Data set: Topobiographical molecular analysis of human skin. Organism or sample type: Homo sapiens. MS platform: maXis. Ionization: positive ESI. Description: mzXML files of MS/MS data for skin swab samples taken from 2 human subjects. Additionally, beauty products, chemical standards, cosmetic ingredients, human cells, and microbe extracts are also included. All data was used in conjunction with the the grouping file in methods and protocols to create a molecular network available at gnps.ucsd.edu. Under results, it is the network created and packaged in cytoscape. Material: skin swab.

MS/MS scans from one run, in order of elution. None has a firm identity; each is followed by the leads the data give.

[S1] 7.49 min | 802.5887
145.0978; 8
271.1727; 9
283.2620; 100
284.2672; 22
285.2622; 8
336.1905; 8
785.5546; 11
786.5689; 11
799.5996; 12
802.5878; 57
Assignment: Best ion formula, uncertain: C40H84NO14+. This ion alone may not settle the call. Estimated probability 0.67.
Peak assignments: 802.5878 precursor; 785.5546 C40H81O14+; 283.2620 C18H35O2+

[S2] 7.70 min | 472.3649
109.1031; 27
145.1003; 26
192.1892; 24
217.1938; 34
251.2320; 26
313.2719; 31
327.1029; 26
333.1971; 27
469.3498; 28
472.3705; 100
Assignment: Best ion formula, uncertain: C24H51NNaO6+. This ion alone may not settle the call.

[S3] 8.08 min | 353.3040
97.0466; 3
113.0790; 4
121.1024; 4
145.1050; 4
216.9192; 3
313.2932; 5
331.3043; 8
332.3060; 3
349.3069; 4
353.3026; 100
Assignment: Best ion formula, uncertain: C20H42NaO3+. This ion alone may not settle the call.

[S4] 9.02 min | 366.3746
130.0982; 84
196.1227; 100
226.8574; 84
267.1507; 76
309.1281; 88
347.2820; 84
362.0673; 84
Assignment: Best ion formula, uncertain: C24H48NO+. A better scan would help confirm this.
